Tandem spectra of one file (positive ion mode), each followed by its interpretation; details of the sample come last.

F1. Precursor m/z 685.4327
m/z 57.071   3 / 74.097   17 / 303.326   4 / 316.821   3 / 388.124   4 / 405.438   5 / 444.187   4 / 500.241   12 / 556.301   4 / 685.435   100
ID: Best ion formula, uncertain: C42H63NaO4P+. This ion alone may not settle the call. Retention 6.9 min.

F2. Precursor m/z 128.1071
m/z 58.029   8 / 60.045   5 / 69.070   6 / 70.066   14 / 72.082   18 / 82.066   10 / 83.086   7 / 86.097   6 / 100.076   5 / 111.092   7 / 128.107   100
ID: Ion formula C7H14NO+; adduct and structure open. This scan alone may not settle the call. Retention 1.1 min.

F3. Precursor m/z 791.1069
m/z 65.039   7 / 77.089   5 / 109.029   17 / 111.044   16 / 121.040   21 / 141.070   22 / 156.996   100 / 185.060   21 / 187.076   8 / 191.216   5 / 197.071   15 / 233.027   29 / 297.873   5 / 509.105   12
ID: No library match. No formula scored well. Fragments with one fitting formula: 141.070 C11H9+, 111.044 C6H7O2+, 109.029 C6H5O2+, 65.039 C5H5+. Retention 5.9 min.

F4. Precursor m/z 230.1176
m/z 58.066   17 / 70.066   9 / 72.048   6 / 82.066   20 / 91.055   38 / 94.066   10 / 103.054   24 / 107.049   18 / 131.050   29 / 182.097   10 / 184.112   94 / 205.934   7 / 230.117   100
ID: [M+H]+ of C14H15NO2; best candidate, uncertain: 2-(2-methylpyrrol-1-yl)-3-phenylpropanoic acid, Cc1cccn1C(Cc1ccccc1)C(=O)O. Likely class: Phenylpropanoic acids. Retention 4.7 min.
Structure candidates for C14H15NO2 [M+H]+, most likely first: 2-(2-methylpyrrol-1-yl)-3-phenylpropanoic acid, Cc1cccn1C(Cc1ccccc1)C(=O)O, p=0.53; Cc1ccn(C(Cc2ccccc2)C(=O)O)c1 (in silico), p=0.03; other, p=0.44

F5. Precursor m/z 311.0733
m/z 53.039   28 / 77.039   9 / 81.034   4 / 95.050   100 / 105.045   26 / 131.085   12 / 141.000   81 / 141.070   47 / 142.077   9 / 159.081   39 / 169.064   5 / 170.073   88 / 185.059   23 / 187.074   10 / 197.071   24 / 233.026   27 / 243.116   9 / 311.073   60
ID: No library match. Formula candidates: C18H15O3S+ 0.42. Precursor loses C6H6 to 233.026. Fragments with one fitting formula: 141.070 C11H9+, 131.085 C10H11+, 105.045 C6H5N2+, 95.050 C6H7O+. Retention 5.6 min.

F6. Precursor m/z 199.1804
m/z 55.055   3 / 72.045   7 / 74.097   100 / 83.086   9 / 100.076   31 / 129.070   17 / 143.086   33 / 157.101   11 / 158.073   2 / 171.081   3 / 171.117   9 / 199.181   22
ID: Tentatively 3-cyclohexyl-1,1-diethylurea, CCN(CC)C(=O)NC1CCCCC1 or a related isomer (C11H22N2O, [M+H]+). Likely class: Organic carbonic acids and derivatives. Retention 5.7 min.
Structure candidates for C11H22N2O [M+H]+, most likely first: 3-cyclohexyl-1,1-diethylurea, CCN(CC)C(=O)NC1CCCCC1, p=0.37; other, p=0.63

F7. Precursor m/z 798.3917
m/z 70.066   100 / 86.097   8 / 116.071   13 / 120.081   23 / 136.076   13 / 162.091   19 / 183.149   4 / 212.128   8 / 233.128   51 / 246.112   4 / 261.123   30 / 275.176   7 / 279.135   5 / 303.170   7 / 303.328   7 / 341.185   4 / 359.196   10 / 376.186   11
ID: Fragments: 261.123 C14H17N2O3+, 233.128 C13H17N2O2+, 70.066 C4H8N+. Best ion formula, uncertain: C40H56N5O12+. Retention 3.5 min.

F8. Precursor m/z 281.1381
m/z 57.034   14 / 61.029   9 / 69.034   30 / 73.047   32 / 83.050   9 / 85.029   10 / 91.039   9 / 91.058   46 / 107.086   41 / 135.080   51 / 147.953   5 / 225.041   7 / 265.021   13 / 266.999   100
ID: Ion formula C15H21O5+; adduct and structure open. Much of the strong signal is not assigned to this ion. Retention 5.2 min.

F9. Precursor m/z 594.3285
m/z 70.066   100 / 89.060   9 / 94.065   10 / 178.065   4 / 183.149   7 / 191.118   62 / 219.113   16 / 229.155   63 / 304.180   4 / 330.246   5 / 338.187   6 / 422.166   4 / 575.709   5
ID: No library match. No formula scored well. Fragments with one fitting formula: 94.065 C6H8N+, 89.060 C4H9O2+. Retention 4.4 min.

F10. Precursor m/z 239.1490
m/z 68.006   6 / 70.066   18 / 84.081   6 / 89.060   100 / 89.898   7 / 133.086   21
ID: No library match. No formula scored well. Fragments with one fitting formula: 133.086 C6H13O3+, 89.060 C4H9O2+, 84.081 C5H10N+. Retention 0.6 min.

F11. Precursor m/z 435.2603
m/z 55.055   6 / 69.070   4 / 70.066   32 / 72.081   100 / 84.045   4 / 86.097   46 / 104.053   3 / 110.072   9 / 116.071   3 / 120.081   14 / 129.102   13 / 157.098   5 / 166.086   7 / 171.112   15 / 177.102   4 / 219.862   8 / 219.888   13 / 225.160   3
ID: C22H35N4O5+; most likely C22H34N4O5 as [M+H]+. No structure assigned. This scan alone may not settle the call. Retention 2.4 min.
Structure candidates for C22H34N4O5 [M+H]+, most likely first: CC(C)CC(NC(=O)C(N)C(C)C)C(=O)NC(Cc1ccccc1)C(=O)NCC(=O)O (in silico), p=0.10; other, p=0.90

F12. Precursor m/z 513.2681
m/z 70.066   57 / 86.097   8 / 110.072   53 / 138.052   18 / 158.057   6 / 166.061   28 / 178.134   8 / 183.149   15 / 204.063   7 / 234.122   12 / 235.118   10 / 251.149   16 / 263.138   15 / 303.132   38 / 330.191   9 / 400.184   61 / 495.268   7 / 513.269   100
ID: C25H38N4NaO6+; most likely C25H38N4O6 as [M+Na]+. No structure assigned. Retention 1.7 min.
Structure candidates for C25H38N4O6 [M+Na]+, most likely first: tyrosyl-l-valyl-l-prolyl-l-leucine, CC(C)CC(NC(=O)C1CCCN1C(=O)C(NC(=O)C(N)Cc1ccc(O)cc1)C(C)C)C(=O)O, p=0.11; other, p=0.89

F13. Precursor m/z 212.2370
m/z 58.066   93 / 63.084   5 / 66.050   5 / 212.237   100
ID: C14H30N+; most likely C14H29N as [M+H]+. No structure assigned. Retention 5.0 min.

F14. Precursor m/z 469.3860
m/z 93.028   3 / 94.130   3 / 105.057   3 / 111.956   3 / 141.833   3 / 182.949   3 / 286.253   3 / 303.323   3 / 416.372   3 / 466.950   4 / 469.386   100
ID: Ion formula C26H54NaO5+; adduct and structure open. This ion alone may not settle the call. Retention 6.7 min.

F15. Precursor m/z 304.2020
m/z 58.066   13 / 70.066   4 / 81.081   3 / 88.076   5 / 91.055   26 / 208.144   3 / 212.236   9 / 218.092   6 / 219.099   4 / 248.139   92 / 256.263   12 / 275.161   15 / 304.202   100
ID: C17H26N3O2+; most likely C17H25N3O2 as [M+H]+. No structure assigned. Retention 4.5 min.

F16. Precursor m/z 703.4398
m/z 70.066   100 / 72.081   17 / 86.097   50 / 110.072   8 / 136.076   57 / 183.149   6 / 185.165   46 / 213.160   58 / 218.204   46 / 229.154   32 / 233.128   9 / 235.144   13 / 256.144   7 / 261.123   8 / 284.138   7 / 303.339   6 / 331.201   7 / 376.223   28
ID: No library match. No formula scored well. Fragments with one fitting formula: 136.076 C8H10NO+, 110.072 C5H8N3+, 86.097 C5H12N+, 72.081 C4H10N+. Retention 2.8 min.

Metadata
The study covers: Botrytis cinerea, Bacillus subtilis
Acquired on: Q Exactive HF
Sample: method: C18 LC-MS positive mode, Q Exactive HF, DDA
Study: Botrytis-Bacillus - Interaction
